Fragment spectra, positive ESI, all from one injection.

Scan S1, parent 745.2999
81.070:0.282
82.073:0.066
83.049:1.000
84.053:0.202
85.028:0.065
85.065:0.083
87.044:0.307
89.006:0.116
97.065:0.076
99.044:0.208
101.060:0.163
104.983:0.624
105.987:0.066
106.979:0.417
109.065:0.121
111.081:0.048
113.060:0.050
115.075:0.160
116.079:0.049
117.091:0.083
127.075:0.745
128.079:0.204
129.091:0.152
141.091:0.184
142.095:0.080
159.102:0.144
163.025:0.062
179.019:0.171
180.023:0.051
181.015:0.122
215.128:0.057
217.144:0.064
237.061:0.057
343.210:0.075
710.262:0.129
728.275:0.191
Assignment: Mass differences fit H2O + NH3 to 710.262. By mass alone: 159.102 C8H15O3+, 141.091 C8H13O2+, 129.091 C7H13O2+, 127.075 C7H11O2+, 117.091 C6H13O2+, 115.075 C6H11O2+, 113.060 C6H9O2+, 109.065 C7H9O+, 101.060 C5H9O2+, 99.044 C5H7O2+, 97.065 C6H9O+, 87.044 C4H7O2+, 85.065 C5H9O+, 85.028 C4H5O2+, 83.049 C5H7O+, 81.070 C6H9+. Elutes at 8.4 min.

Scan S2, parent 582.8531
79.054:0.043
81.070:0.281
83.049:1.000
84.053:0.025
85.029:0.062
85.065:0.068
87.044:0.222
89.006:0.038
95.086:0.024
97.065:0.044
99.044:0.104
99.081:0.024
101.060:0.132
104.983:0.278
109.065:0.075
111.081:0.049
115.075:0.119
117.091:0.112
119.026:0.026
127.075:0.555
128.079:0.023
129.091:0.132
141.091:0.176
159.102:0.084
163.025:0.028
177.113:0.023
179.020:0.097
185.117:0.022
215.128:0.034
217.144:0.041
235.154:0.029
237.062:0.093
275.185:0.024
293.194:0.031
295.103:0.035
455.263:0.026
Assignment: By mass alone: 159.102 C8H15O3+, 141.091 C8H13O2+, 129.091 C7H13O2+, 127.075 C7H11O2+, 117.091 C6H13O2+, 115.075 C6H11O2+, 109.065 C7H9O+, 101.060 C5H9O2+, 99.044 C5H7O2+, 87.044 C4H7O2+, 85.065 C5H9O+, 85.029 C4H5O2+, 83.049 C5H7O+, 81.070 C6H9+. Elutes at 8.8 min.

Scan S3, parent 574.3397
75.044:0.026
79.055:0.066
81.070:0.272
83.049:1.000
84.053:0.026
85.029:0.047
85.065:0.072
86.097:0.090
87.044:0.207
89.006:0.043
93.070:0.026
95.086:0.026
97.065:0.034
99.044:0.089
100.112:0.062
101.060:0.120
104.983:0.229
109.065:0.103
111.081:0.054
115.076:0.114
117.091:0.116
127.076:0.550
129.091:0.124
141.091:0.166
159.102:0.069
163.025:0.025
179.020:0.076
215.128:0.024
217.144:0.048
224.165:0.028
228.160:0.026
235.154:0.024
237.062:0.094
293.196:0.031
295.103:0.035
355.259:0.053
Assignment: By mass alone: 159.102 C8H15O3+, 141.091 C8H13O2+, 129.091 C7H13O2+, 127.076 C7H11O2+, 117.091 C6H13O2+, 115.076 C6H11O2+, 111.081 C7H11O+, 109.065 C7H9O+, 101.060 C5H9O2+, 100.112 C6H14N+, 99.044 C5H7O2+, 87.044 C4H7O2+, 86.097 C5H12N+, 85.065 C5H9O+, 83.049 C5H7O+, 81.070 C6H9+, 79.055 C6H7+. Tentative formulas, best first: C32H48NO8+, score 0.12; C29H52NO8S+, score 0.08. Elutes at 8.8 min.

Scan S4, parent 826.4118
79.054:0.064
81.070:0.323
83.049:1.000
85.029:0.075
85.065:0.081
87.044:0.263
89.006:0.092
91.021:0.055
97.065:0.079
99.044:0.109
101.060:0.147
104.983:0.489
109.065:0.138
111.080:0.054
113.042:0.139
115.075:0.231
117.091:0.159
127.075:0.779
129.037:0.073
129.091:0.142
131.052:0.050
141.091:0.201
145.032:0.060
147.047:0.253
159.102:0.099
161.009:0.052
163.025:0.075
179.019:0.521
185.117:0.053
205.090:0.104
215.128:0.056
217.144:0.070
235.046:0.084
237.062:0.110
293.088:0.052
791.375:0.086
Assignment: By mass alone: 159.102 C8H15O3+, 141.091 C8H13O2+, 129.091 C7H13O2+, 127.075 C7H11O2+, 117.091 C6H13O2+, 115.075 C6H11O2+, 111.080 C7H11O+, 109.065 C7H9O+, 101.060 C5H9O2+, 99.044 C5H7O2+, 97.065 C6H9O+, 87.044 C4H7O2+, 85.065 C5H9O+, 85.029 C4H5O2+, 83.049 C5H7O+, 81.070 C6H9+, 79.054 C6H7+. Elutes at 9.0 min.

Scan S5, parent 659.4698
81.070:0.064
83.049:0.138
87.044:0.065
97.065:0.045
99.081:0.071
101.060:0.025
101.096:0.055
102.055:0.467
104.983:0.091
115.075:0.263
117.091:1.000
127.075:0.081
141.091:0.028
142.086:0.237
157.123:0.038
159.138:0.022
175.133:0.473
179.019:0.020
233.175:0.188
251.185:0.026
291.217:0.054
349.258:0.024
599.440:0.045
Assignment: By mass alone: 142.086 C7H12NO2+, 127.075 C7H11O2+, 117.091 C6H13O2+, 115.075 C6H11O2+, 102.055 C4H8NO2+, 101.096 C6H13O+, 99.081 C6H11O+, 87.044 C4H7O2+, 83.049 C5H7O+, 81.070 C6H9+. Elutes at 9.2 min.

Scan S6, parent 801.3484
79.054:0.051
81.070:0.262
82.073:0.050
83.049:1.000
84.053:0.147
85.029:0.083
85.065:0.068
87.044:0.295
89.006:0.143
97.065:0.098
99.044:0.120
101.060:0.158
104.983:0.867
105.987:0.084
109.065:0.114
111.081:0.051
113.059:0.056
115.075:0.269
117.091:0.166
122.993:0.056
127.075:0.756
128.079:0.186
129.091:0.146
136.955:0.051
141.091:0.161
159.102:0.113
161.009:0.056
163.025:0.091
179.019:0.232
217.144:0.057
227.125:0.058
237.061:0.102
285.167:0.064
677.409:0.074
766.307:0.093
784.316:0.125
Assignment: By mass alone: 159.102 C8H15O3+, 141.091 C8H13O2+, 129.091 C7H13O2+, 127.075 C7H11O2+, 117.091 C6H13O2+, 115.075 C6H11O2+, 111.081 C7H11O+, 109.065 C7H9O+, 101.060 C5H9O2+, 99.044 C5H7O2+, 97.065 C6H9O+, 87.044 C4H7O2+, 85.065 C5H9O+, 85.029 C4H5O2+, 83.049 C5H7O+, 81.070 C6H9+, 79.054 C6H7+. Elutes at 9.4 min.

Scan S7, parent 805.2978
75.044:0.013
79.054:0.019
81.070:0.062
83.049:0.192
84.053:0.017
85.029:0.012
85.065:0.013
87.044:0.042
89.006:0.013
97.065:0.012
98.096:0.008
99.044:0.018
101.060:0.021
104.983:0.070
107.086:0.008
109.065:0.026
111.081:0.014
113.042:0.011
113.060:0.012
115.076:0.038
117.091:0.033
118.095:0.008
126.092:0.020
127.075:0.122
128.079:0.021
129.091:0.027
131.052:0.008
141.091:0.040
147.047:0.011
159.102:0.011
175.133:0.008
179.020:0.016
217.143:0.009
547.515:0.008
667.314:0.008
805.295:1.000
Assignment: By mass alone: 159.102 C8H15O3+, 141.091 C8H13O2+, 129.091 C7H13O2+, 127.075 C7H11O2+, 126.092 C7H12NO+, 117.091 C6H13O2+, 115.076 C6H11O2+, 113.060 C6H9O2+, 111.081 C7H11O+, 109.065 C7H9O+, 101.060 C5H9O2+, 99.044 C5H7O2+, 97.065 C6H9O+, 87.044 C4H7O2+, 85.065 C5H9O+, 85.029 C4H5O2+, 83.049 C5H7O+, 81.070 C6H9+, 79.054 C6H7+, 75.044 C3H7O2+. Elutes at 9.4 min.

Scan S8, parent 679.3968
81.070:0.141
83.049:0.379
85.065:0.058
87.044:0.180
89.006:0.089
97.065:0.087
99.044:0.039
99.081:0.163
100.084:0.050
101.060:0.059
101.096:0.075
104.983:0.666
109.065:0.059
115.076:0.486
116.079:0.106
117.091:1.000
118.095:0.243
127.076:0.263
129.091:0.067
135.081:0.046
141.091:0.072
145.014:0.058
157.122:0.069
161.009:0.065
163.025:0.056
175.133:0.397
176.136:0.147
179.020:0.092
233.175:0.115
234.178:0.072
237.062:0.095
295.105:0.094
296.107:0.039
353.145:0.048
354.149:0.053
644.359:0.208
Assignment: Mass differences fit H2O + NH3 to 644.359. By mass alone: 157.122 C9H17O2+, 141.091 C8H13O2+, 129.091 C7H13O2+, 127.076 C7H11O2+, 117.091 C6H13O2+, 115.076 C6H11O2+, 109.065 C7H9O+, 101.096 C6H13O+, 101.060 C5H9O2+, 99.081 C6H11O+, 97.065 C6H9O+, 87.044 C4H7O2+, 85.065 C5H9O+, 83.049 C5H7O+, 81.070 C6H9+. Elutes at 9.9 min.

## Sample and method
Source given for the study: environmental samples
Acquired on: Q Exactive
Preparation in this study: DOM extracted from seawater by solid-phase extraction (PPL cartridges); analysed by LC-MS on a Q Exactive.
Run details: method: Q Exactive LC-MS; material: coral reef seawater dissolved organic matter; extract: solid-phase extraction (PPL); setting: coral reef
Data set: DOM - Curacao Coral Reef
Tags: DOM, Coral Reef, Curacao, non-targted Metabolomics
